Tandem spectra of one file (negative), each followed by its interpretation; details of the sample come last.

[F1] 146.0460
102.0561:100[C4H8NO2- (loss of CO2)] 128.0354:52[C5H6NO3- (loss of H2O)] 146.0460:52[C5H8NO4- precursor]
ID: [M-H]- of C5H9NO4; best candidate, uncertain: glutamic acid, NC(CCC(=O)O)C(=O)O. Retention 21.2 min.
Candidates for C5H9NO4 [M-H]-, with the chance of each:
  glutamic acid, NC(CCC(=O)O)C(=O)O (56%)
  other (44%)

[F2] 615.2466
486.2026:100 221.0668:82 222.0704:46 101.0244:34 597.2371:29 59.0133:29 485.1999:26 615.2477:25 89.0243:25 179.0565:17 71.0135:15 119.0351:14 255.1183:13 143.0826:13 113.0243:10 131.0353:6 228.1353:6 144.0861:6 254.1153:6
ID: Ion C23H40N3O16-, likely [M-H]- of C23H41N3O16; structure open. The selected precursor is its M+1 isotope peak. Retention 21.5 min.

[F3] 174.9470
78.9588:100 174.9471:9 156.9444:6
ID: Reads as inorganic or metal-containing ion. Retention 21.5 min.

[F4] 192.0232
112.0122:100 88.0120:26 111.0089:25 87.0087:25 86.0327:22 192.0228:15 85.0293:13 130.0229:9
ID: Ion formula C6H7O7-; adduct and structure open. The selected precursor is its M+1 isotope peak. Retention 21.8 min.

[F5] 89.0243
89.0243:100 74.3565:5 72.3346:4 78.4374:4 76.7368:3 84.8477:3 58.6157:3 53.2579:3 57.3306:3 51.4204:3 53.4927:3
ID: Tentative composition C3H5O3-. A better scan would help confirm this. Retention 21.9 min.

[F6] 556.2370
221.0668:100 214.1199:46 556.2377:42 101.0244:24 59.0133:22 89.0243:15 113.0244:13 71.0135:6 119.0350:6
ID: Small ions: 119.0350 C4H7O4-, 113.0244 C5H5O3-, 101.0244 C4H5O3-, 89.0243 C3H5O3-, 71.0135 C3H3O2-. No formula scored well. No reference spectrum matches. Retention 22.2 min.

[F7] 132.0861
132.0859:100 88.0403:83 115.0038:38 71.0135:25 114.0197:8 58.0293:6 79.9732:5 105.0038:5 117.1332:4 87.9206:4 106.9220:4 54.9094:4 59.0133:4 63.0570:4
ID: [M-H]- of C5H12N2O2; best candidate, uncertain: Ornithine, NCCCC(N)C(=O)O. The selected precursor is its M+1 isotope peak. Retention 22.5 min.

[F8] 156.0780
156.0780:100[C6H10N3O2- precursor] 114.0561:57[C5H8NO2- (loss of CH2N2)] 112.0883:7[C5H10N3- (loss of CO2)] 76.9748:4 81.9862:3
ID: Ion C6H10N3O2-, likely [M-H]- of C6H11N3O2; structure open. Retention 22.5 min.

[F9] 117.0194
73.0291:100[C3H5O2- (loss of CO2)] 117.0194:29[C4H5O4- precursor] 99.0088:11[C4H3O3- (loss of H2O)]
ID: [M-H]- of C4H6O4, probably Succinic acid, O=C(O)CCC(=O)O. Retention 22.6 min.
Candidates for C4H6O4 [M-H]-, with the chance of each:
  Succinic acid, O=C(O)CCC(=O)O (78%)
  other (22%)

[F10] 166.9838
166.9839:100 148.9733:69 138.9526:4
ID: Probably not a sample metabolite as such: iron adduct ion, FeC3H11O2S-. A better scan would help confirm this. Retention 22.7 min.

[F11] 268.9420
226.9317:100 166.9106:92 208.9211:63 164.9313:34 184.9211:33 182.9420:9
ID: Reads as inorganic or metal-containing ion. Retention 23.0 min.

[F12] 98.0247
98.0248:100[C4H4NO2- precursor] 80.0139:2[C4H2NO- (loss of H2O)] 70.0295:1[C3H4NO- (loss of CO)] 84.9366:1
ID: Ion C4H4NO2-, likely [M-H]- of C4H5NO2; structure open. Retention 23.1 min.
Candidates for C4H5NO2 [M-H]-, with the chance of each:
  Dihydromaleimide, O=C1C=CC(O)N1 (27%)
  3-hydroxy-1,3-dihydropyrrol-2-one, O=C1NC=CC1O (in silico) (3%)
  other (70%)

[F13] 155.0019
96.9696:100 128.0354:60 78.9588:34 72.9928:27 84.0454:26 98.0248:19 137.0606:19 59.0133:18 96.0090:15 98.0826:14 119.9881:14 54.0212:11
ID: Reads as inorganic or metal-containing ion. A better scan would help confirm this. Retention 23.2 min.

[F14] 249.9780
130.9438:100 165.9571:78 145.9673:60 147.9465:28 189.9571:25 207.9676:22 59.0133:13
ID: Reads as inorganic or metal-containing ion. Retention 23.4 min.

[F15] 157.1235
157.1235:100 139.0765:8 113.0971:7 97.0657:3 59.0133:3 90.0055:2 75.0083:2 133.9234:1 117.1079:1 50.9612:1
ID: Ion formula C9H17O2-; adduct and structure open. A better scan would help confirm this. Retention 23.5 min.

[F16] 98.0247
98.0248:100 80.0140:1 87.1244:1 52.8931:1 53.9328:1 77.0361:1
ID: Ion C4H4NO2-, likely [M-H]- of C4H5NO2; structure open. Retention 23.5 min.

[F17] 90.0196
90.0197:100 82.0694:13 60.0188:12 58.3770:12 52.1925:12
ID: Ion formula C2H4NO3-; adduct and structure open. A better scan would help confirm this. Retention 23.8 min.

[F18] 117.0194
73.0291:100[C3H5O2- (loss of CO2)] 117.0194:29[C4H5O4- precursor] 99.0088:11[C4H3O3- (loss of H2O)] 59.0133:4[C2H3O2- acetate or sugar cross-ring ion]
ID: [M-H]- of C4H6O4, probably Succinic acid, O=C(O)CCC(=O)O. Retention 24.0 min.
Candidates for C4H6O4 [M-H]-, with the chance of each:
  Succinic acid, O=C(O)CCC(=O)O (78%)
  other (22%)

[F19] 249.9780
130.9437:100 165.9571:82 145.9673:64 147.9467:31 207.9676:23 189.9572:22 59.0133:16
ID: Reads as inorganic or metal-containing ion. Retention 24.1 min.

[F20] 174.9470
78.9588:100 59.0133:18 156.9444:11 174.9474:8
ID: Reads as inorganic or metal-containing ion. Retention 24.2 min.

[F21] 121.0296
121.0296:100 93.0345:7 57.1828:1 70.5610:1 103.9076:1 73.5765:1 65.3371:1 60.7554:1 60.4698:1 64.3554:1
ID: Ion formula C7H5O2-; adduct and structure open. A better scan would help confirm this. Retention 24.6 min.

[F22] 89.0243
89.0243:100[C3H5O3- precursor] 59.0133:48[C2H3O2- (loss of CH2O)] 60.9926:21[CHO3- (loss of C2H4)] 71.0134:2[C3H3O2- (loss of H2O)]
ID: Ion C3H5O3-, likely [M-H]- of C3H6O3; structure open. Retention 25.8 min.
Candidates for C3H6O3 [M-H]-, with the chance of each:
  3-hydroxypropionic acid, O=C(O)CCO (49%)
  Dihydroxyacetone, O=C(CO)CO (14%)
  oxetane-2,2-diol, OC1(O)CCO1 (3%)
  other (34%)

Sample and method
Sample origin: Mus musculus
Instrument: Thermo Exactive Plus Orbitrap
Run details: material: bone marrow-derived macrophages; treatment: medium control (no LPS, complete medium); genotype: wild type; time: 9 h; method: HILIC, negative mode; chromatography: HILIC; XBridge BEH Amide (150 x 2.1mm, 2.5um)
Title: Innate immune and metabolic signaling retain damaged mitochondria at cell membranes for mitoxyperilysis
